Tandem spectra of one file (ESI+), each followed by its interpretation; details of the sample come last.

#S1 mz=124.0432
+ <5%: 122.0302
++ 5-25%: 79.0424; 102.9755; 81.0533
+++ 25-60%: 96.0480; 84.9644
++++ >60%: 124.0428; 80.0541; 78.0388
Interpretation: Precursor loses CO to 96.0480, CO2 to 80.0541, CH2O2 to 78.0388. No confident formula. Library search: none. Eluted at 0.4 min.

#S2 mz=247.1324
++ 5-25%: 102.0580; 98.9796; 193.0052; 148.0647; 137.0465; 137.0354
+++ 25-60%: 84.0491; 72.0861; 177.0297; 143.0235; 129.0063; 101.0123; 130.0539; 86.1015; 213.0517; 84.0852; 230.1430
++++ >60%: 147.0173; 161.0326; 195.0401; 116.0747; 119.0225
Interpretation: Best ion formula, uncertain: C15H19O3+. The call may need more than this one scan. Much of the strong signal is not assigned to this ion. Eluted at 0.4 min.

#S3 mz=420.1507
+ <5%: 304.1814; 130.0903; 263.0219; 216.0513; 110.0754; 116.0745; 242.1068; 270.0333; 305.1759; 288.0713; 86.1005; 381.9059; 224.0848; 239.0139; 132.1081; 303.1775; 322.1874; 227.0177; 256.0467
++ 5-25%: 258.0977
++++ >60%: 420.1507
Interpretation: Best ion formula, uncertain: C15H27NNaO11+. This scan alone may not settle the call. Eluted at 0.6 min.

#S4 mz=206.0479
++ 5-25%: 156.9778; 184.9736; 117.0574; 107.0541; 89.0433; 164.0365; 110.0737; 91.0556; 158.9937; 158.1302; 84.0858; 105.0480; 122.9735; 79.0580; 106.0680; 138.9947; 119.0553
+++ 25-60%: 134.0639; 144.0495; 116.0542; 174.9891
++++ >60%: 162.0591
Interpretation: Best ion formula, uncertain: C7H12NO4S+. This scan alone may not settle the call. Eluted at 0.8 min.
Peak assignments: m/z 162.0591 C6H12NO2S+ (loss of CO2); m/z 144.0495 C6H10NOS+ (loss of CH2O3); m/z 134.0639 C5H12NOS+ (loss of C2O3); m/z 116.0542 C5H10NS+ (loss of C2H2O4); m/z 107.0541 C4H11OS+ (loss of C3HNO3); m/z 106.0680 C4H12NS+ (loss of C3O4); m/z 91.0556 C7H7+; m/z 89.0433 C4H9S+

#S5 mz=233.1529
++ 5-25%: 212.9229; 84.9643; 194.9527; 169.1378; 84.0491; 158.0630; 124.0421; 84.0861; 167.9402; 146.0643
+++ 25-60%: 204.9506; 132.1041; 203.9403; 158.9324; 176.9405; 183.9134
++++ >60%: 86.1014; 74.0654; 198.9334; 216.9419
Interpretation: Best ion formula, uncertain: C10H21N2O4+. This scan alone may not settle the call. Much of the strong signal is not assigned to this ion. Eluted at 1.0 min.

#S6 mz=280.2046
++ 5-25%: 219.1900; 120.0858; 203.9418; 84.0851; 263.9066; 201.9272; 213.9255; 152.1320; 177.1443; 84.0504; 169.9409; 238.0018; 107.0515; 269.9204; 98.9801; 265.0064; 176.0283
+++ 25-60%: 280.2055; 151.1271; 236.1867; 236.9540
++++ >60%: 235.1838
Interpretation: Precursor loses CH3NO to 235.1838. No confident formula. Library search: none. Eluted at 1.1 min.

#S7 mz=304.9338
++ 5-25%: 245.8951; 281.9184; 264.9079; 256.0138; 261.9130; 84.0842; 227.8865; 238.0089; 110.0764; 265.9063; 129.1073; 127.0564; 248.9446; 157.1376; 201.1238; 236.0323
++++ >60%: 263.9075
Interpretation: Likely inorganic or metal-containing ion. Eluted at 1.1 min.

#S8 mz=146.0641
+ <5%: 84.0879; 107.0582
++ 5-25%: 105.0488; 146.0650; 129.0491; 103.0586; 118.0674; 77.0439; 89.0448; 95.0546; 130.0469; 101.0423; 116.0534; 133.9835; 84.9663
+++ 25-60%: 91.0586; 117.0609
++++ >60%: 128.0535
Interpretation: Ion C6H12NOS+, likely [M+H]+ of C6H11NOS; structure open. This scan alone may not settle the call. Eluted at 1.3 min.
Peak assignments: m/z 146.0650 C6H12NOS+ precursor; m/z 128.0535 C6H10NS+ (loss of H2O); m/z 116.0534 C5H10NS+ (loss of CH2O); m/z 103.0586 C5H11S+ (loss of HNCO); m/z 101.0423 C5H9S+ (loss of CH3NO); m/z 91.0586 C4H11S+ (loss of C2HNO); m/z 77.0439 C3H9S+ (loss of C3H3NO)

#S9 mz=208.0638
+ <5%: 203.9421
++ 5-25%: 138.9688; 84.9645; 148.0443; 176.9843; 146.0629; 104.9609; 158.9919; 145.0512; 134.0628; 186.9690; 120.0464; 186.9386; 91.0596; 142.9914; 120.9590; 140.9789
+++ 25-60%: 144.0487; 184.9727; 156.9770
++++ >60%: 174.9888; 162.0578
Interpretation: Likely calcium adduct ion: CaC7H15NO2Na+. Eluted at 1.5 min.

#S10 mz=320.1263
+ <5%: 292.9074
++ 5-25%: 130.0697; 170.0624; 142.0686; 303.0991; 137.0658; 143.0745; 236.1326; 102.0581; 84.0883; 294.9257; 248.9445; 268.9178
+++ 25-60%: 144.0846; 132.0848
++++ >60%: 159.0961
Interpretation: Composition C15H18N3O5+; not identified further. This scan alone may not settle the call. Eluted at 1.6 min.

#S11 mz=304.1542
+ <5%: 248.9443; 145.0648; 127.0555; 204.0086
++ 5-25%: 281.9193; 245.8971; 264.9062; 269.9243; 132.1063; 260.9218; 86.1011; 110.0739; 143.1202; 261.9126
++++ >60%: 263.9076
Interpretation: Best ion formula, uncertain: C12H22N3O6+. The call may need more than this one scan. Much of the strong signal is not assigned to this ion. Eluted at 1.9 min.

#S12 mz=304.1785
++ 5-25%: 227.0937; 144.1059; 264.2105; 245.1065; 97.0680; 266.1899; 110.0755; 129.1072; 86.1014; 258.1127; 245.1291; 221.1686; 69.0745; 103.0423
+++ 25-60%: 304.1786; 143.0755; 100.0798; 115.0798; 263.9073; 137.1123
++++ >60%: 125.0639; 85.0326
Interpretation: Composition C14H26NO6+; not identified further. Much of the strong signal is not assigned to this ion. Eluted at 2.5 min.

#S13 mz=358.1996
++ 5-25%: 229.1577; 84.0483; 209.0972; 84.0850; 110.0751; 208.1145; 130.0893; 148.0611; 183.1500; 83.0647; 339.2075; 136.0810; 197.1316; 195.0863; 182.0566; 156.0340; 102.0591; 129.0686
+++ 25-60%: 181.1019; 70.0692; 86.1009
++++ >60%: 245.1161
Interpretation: Ion C16H28N3O6+, likely [M+H]+ of C16H27N3O6; structure open. Eluted at 2.6 min.
Peak assignments: m/z 245.1161 C10H17N2O5+; m/z 229.1577 C11H21N2O3+; m/z 209.0972 C15H13O+; m/z 208.1145 C15H14N+; m/z 183.1500 C10H19N2O+; m/z 182.0566 C7H8N3O3+; m/z 181.1019 C14H13+; m/z 148.0611 C5H10NO4+

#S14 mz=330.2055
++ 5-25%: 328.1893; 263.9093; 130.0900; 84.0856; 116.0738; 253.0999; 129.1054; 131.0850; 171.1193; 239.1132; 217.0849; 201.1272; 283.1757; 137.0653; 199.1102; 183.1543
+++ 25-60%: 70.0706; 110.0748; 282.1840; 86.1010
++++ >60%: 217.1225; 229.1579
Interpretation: Best ion formula, uncertain: C15H28N3O5+. This scan alone may not settle the call. Eluted at 2.6 min.
Peak assignments: m/z 282.1840 C14H24N3O3+ (loss of CH4O2); m/z 229.1579 C11H21N2O3+; m/z 217.1225 C14H17O2+; m/z 217.0849 C8H13N2O5+; m/z 199.1102 C9H15N2O3+; m/z 171.1193 C13H15+; m/z 131.0850 C10H11+
Structure candidates for C15H27N3O5 [M+H]+, most likely first: Ile-Pro-Thr, CCC(C)C(N)C(=O)N1CCCC1C(=O)NC(C(=O)O)C(C)O: 4%; Ile-Thr-Pro, CCC(C)C(N)C(=O)NC(C(=O)N1CCCC1C(=O)O)C(C)O: 3%; Leu-Pro-Thr, CC(C)CC(N)C(=O)N1CCCC1C(=O)NC(C(=O)O)C(C)O: 3%; none of these: 90%

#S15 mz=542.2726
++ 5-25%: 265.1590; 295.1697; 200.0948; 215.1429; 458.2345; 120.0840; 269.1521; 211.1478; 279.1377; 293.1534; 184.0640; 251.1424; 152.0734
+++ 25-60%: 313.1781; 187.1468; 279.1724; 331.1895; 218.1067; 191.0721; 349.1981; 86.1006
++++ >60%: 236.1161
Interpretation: Ion C25H40N3O10+, likely [M+H]+ of C25H39N3O10; structure open. Eluted at 3.5 min.
Peak assignments: m/z 458.2345 C24H32N3O6+ (loss of CH8O4); m/z 349.1981 C15H29N2O7+; m/z 313.1781 C15H25N2O5+; m/z 279.1724 C15H23N2O3+; m/z 269.1521 C13H21N2O4+; m/z 265.1590 C19H21O+; m/z 236.1161 C9H18NO6+; m/z 211.1478 C16H19+; m/z 191.0721 C11H11O3+; m/z 187.1468 C9H19N2O2+
Structure candidates for C25H39N3O10 [M+H]+, most likely first: CC(C)CC(NC(=O)C(NCC(=O)C(O)C(O)C(O)CO)C(C)O)C(=O)NC(Cc1ccccc1)C(=O)O (in silico): 18%; CCC(C)C(NC(=O)C(NCC(=O)C(O)C(O)C(O)CO)C(C)O)C(=O)NC(Cc1ccccc1)C(=O)O (in silico): 3%; none of these: 79%

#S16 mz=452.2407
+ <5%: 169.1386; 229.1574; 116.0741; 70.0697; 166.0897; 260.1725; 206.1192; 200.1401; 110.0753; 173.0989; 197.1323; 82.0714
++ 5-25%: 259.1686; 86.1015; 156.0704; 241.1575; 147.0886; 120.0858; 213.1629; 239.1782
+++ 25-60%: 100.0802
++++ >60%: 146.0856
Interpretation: Ion C22H34N3O7+, likely [M+H]+ of C22H33N3O7; structure open. Class: Carboxylic acids and derivatives. Eluted at 3.6 min.
Peak assignments: m/z 241.1575 C12H21N2O3+; m/z 239.1782 C13H23N2O2+; m/z 229.1574 C11H21N2O3+; m/z 213.1629 C11H21N2O2+

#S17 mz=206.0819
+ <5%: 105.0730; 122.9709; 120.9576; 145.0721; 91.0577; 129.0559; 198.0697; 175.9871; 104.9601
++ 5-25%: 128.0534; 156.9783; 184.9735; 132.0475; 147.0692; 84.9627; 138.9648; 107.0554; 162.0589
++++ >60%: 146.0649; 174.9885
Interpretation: Best ion formula, uncertain: C11H12NO3+. Much of the strong signal is not assigned to this ion. Eluted at 3.8 min.

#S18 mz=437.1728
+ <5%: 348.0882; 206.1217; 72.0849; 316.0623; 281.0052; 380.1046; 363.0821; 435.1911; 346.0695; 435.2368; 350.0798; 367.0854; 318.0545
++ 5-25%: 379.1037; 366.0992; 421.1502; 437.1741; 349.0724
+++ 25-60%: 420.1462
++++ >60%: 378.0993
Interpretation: Precursor loses NH3 to 420.1462, C3H9N to 378.0993. Tentative formulas, best first: C16H29N4O8S+ (score 0.27, explains 79%). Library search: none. Eluted at 4.0 min.

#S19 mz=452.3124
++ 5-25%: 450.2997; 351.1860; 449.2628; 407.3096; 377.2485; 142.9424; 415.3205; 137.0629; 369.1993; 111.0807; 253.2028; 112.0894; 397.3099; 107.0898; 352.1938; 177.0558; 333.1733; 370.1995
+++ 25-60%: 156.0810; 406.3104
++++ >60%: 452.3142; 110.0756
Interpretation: Composition C24H42N3O5+; not identified further. This scan alone may not settle the call. Eluted at 4.6 min.

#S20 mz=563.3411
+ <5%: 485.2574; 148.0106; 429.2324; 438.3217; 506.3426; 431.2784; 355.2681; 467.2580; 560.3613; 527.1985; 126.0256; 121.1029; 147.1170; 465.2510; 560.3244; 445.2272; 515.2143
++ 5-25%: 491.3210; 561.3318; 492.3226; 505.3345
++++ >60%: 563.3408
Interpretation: Best ion formula, uncertain: C27H51N2O8S+. This scan alone may not settle the call. Eluted at 5.3 min.
Peak assignments: m/z 563.3408 C27H51N2O8S+ precursor; m/z 505.3345 C25H49N2O6S+ (loss of C2H2O2); m/z 491.3210 C24H47N2O6S+ (loss of C3H4O2); m/z 485.2574 C25H41O7S+ (loss of C2H10N2O); m/z 467.2580 C24H39N2O5S+ (loss of C3H12O3); m/z 465.2510 C22H41O8S+ (loss of C5H10N2); m/z 445.2272 C22H37O7S+; m/z 438.3217 C25H44NO5+; m/z 147.1170 C11H15+; m/z 121.1029 C9H13+
Structure candidates for C27H50N2O8S [M+H]+, most likely first: C[N+](C)(C)CC(CC(=O)[O-])OC(=O)CCCCCCCC=CCCCCCCCC(=O)NCCS(=O)(=O)O (in silico): 10%; none of these: 90%

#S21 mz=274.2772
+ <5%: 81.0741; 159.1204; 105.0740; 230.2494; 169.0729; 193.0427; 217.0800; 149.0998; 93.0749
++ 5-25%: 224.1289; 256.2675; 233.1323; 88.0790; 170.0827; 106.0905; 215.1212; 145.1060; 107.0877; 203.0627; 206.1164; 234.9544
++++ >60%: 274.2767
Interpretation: Best ion formula, uncertain: C16H36NO2+. This scan alone may not settle the call. Eluted at 5.5 min.

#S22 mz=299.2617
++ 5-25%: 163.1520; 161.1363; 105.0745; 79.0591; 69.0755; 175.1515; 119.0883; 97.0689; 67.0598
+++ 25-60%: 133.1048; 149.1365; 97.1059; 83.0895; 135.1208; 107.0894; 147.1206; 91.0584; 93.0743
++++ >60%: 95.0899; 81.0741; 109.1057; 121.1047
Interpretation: Composition C18H35O3+; not identified further. This scan alone may not settle the call. Much of the strong signal is not assigned to this ion. Eluted at 6.7 min.

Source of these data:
Mass spectrometer: impact
Run details: run type: pooled QC; method: LC-MS C18 positive ESI, maXis Impact
MassIVE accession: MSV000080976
